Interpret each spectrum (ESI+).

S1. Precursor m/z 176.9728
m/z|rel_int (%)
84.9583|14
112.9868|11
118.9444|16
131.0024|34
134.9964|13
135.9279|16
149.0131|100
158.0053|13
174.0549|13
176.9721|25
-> Tentative composition CH7O6P2+. A better scan would help confirm this. Some main peaks are unassigned, so the spectrum may be mixed. Observed at 14.9 min.

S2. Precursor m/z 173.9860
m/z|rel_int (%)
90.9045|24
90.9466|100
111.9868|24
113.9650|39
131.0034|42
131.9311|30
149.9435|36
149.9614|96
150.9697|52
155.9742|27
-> Reads as inorganic or metal-containing ion. A better scan would help confirm this. Observed at 14.9 min.

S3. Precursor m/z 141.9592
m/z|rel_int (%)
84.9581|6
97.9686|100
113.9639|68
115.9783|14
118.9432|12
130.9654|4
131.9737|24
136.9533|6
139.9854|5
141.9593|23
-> Reads as inorganic or metal-containing ion. Observed at 14.9 min.

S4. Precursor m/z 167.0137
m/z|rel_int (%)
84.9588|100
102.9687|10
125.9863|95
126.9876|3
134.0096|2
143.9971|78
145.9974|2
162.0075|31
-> Reads as inorganic or metal-containing ion. Observed at 14.8 min.

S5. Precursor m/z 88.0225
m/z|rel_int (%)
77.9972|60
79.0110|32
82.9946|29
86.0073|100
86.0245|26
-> Tentative composition C3H6NS+. A better scan would help confirm this. Observed at 14.8 min.

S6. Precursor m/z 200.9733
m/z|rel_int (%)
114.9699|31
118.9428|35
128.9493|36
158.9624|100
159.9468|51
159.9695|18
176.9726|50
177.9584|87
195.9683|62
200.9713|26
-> Reads as inorganic or metal-containing ion. Observed at 14.8 min.

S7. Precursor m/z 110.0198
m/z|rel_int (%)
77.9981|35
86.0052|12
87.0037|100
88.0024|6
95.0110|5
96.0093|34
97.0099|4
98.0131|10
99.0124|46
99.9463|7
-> Probably not a sample metabolite as such: magnesium adduct ion, MgC2H7O2Na+. Observed at 14.9 min.

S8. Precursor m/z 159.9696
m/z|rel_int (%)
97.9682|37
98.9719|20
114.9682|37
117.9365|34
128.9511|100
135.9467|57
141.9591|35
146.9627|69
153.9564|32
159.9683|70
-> Reads as inorganic or metal-containing ion. Observed at 14.9 min.

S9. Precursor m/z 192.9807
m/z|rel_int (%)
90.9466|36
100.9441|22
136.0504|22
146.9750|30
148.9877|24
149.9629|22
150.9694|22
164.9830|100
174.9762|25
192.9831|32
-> Tentative composition C5H5O6S+. A better scan would help confirm this. Observed at 15.0 min.

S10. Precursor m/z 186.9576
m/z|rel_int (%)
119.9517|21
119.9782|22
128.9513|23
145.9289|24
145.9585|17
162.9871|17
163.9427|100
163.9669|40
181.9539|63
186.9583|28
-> Reads as inorganic or metal-containing ion. A better scan would help confirm this. Observed at 14.8 min.

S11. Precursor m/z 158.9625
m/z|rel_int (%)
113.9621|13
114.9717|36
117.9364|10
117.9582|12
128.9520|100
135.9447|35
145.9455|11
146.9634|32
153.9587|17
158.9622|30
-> Reads as inorganic or metal-containing ion. Observed at 14.8 min.

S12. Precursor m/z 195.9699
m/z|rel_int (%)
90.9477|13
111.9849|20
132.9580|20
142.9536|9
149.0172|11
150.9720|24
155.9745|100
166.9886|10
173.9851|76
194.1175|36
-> Reads as inorganic or metal-containing ion. A better scan would help confirm this. Observed at 15.0 min.

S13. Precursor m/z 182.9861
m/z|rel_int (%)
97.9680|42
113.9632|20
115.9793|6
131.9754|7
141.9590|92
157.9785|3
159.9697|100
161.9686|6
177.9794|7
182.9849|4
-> Reads as inorganic or metal-containing ion. Observed at 14.9 min.

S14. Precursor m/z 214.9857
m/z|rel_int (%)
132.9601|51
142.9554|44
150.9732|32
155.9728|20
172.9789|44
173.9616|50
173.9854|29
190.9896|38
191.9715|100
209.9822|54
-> Reads as inorganic or metal-containing ion. Observed at 15.0 min.

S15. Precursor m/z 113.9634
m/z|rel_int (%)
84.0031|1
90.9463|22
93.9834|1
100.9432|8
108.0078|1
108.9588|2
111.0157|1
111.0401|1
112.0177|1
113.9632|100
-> Reads as inorganic or metal-containing ion. Observed at 14.9 min.

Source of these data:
Source: Mus musculus
Instrument: maXis
This injection: genotype: Iga knockout; method: reverse phase C18, ESI positive, maXis Impact HD; antibiotics: none; material: feces; strain: C57Bl/6; health: obese no IgA; treatment: high-fat diet; extract: ethanol-water (9:1); time: 11 months
Data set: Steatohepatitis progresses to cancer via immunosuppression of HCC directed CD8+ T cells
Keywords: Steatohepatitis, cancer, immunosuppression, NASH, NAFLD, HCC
